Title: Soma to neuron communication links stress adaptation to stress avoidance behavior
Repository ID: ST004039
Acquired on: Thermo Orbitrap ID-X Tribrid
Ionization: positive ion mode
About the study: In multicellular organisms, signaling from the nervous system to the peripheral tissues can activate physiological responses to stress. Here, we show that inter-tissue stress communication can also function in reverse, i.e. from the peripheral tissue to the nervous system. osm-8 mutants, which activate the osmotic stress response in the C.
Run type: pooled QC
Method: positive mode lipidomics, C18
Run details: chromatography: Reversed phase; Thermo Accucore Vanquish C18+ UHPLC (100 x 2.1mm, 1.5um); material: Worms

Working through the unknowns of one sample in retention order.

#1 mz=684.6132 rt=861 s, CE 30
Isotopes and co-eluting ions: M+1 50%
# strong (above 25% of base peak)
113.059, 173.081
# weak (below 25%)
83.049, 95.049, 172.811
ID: Best ion formula, uncertain: C41H82NO6+. A better scan would help confirm this.
Assigned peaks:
  m/z 83.049 C5H7O+
  m/z 95.049 C6H7O+
  m/z 113.059 C6H9O2+
  m/z 173.081 C8H13O4+

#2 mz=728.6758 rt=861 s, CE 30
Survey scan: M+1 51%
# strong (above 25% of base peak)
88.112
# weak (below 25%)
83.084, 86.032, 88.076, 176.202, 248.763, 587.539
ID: Tentative formulas, best first: C44H90NO6+, score 0.79. Fragments with one fitting formula: 88.112 C5H14N+.

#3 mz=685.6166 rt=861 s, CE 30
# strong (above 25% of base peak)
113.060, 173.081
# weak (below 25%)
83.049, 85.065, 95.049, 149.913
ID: Best ion formula, uncertain: C41H82NO6+. The selected precursor is its M+1 isotope peak.

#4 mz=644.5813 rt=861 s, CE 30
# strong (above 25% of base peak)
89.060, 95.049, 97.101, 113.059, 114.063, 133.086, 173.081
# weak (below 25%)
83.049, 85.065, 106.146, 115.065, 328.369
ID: Fragments with one fitting formula: 173.081 C8H13O4+, 133.086 C6H13O3+, 113.059 C6H9O2+, 97.101 C7H13+, 95.049 C6H7O+, 89.060 C4H9O2+, 85.065 C5H9O+, 83.049 C5H7O+. Often a marker: 133.086 (polyethylene glycol unit), 89.060 (polyethylene glycol unit); isomers are possible. The spectrum may be mixed.

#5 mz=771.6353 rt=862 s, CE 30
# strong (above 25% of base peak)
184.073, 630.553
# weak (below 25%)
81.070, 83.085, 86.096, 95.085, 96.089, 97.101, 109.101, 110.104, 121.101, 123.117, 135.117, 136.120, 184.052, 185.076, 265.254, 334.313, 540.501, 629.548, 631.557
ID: Fragments with one fitting formula: 109.101 C8H13+, 95.085 C7H11+, 81.070 C6H9+. The spectrum may be mixed.

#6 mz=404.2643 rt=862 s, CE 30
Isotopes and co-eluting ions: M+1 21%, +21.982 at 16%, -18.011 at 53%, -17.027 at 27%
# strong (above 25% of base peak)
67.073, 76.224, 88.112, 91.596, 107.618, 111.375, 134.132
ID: Best ion formula, uncertain: C20H38NO7+. A better scan would help confirm this. Much of the strong signal is not assigned to this ion.

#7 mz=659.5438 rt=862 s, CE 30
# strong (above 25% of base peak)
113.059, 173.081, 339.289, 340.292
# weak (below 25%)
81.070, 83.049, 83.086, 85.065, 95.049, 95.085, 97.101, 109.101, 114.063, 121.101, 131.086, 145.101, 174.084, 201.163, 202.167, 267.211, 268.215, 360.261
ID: Best ion formula, uncertain: C41H72NO5+. The spectrum may be mixed.

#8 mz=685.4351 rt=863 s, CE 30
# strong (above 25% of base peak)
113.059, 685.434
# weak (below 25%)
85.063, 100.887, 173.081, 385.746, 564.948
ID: Best ion formula, uncertain: C42H63NaO4P+. Another ion of the same compound would help confirm this. The spectrum may be mixed.

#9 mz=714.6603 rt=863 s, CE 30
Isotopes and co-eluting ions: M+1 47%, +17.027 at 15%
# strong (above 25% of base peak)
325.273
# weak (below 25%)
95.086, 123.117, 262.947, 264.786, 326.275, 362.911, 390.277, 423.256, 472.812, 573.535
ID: Tentative formulas, best first: C43H88NO6+, score 0.86. If right, neutral C43H84O6, [M+NH4]+. If C43H88NO6+: fragment formulas: 325.273 C20H37O3+, 123.117 C9H15+, 95.086 C7H11+.

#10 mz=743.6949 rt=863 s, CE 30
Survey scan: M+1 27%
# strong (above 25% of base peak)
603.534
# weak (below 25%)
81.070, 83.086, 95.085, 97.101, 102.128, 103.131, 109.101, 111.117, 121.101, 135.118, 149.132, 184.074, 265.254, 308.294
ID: Fragments with one fitting formula: 109.101 C8H13+, 102.128 C6H16N+, 95.085 C7H11+.

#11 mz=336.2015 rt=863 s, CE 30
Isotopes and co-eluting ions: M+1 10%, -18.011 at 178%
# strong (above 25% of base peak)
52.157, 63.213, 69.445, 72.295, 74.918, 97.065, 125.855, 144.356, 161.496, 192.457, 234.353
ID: Best ion formula, uncertain: C15H30NO7+. Another ion of the same compound would help confirm this. Much of the strong signal is not assigned to this ion.

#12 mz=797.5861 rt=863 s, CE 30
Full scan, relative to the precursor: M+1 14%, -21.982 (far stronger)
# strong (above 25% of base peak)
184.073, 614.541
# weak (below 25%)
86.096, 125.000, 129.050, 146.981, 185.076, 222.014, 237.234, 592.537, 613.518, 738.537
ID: Best ion formula, uncertain: C45H83NO8P+.

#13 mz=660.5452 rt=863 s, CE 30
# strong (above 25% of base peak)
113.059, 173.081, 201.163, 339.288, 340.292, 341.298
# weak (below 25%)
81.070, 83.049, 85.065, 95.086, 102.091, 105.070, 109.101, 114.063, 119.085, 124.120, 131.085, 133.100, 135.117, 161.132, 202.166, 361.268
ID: Fragments with one fitting formula: 173.081 C9H9N4+, 161.132 C12H17+, 135.117 C10H15+, 131.085 C10H11+, 119.085 C9H11+, 113.059 C6H9O2+, 109.101 C8H13+, 105.070 C8H9+, 102.091 C5H12NO+, 95.086 C7H11+, 85.065 C5H9O+, 83.049 C5H7O+, 81.070 C6H9+. The spectrum may be mixed.

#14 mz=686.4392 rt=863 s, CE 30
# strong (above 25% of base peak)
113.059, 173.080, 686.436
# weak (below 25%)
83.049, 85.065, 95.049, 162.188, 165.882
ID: Fragments with one fitting formula: 113.059 C6H9O2+, 95.049 C6H7O+, 85.065 C5H9O+, 83.049 C5H7O+. The spectrum may be mixed.

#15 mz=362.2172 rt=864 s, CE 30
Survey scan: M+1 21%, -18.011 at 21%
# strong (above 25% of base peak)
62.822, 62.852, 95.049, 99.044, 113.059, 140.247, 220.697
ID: Composition C17H32NO7+; not identified further. Much of the strong signal is not assigned to this ion.

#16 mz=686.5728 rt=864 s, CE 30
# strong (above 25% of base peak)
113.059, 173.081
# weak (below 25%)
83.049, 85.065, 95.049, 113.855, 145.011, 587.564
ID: Tentative formulas, best first: C43H76NO5+, score 0.61. If right, neutral C43H72O5, [M+NH4]+. If C43H76NO5+: main product ions: 173.081 C8H13O4+, 113.059 C6H9O2+, 95.049 C6H7O+, 85.065 C5H9O+, 83.049 C5H7O+. The spectrum may be mixed.

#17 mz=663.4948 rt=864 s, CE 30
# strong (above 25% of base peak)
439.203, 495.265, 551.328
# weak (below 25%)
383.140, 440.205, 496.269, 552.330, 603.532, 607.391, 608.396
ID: Composition C41H68NaO5+; not identified further. Another ion of the same compound would help confirm this. Much of the strong signal is not assigned to this ion. The spectrum may be mixed.

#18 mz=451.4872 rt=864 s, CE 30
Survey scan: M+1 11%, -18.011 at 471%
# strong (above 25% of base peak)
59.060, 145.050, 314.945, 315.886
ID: Best ion formula, uncertain: C31H63O+. Another ion of the same compound would help confirm this. Much of the strong signal is not assigned to this ion.

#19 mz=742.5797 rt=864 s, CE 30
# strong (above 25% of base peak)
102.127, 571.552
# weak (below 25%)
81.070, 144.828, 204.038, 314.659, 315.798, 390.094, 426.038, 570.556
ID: Fragments with one fitting formula: 102.127 C6H16N+, 81.070 C6H9+. The spectrum may be mixed.

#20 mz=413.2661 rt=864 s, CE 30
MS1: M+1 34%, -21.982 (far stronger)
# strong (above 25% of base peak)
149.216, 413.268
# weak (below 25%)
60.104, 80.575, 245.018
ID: Composition C24H38NaO4+; not identified further. A better scan would help confirm this.

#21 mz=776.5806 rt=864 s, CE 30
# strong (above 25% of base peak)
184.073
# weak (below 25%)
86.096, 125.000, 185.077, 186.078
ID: Likely the lipid PC 34:1;O (C42H82NO9P, [M+H]+). The spectrum may be mixed.
Assigned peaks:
  m/z 184.073 C5H15NO4P+

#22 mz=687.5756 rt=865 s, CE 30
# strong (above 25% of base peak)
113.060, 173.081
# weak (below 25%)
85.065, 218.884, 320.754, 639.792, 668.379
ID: Tentative formulas, best first: C40H79O8+, score 0.38. Fragments with one fitting formula: 173.081 C8H13O4+, 113.060 C6H9O2+, 85.065 C5H9O+. The spectrum may be mixed.
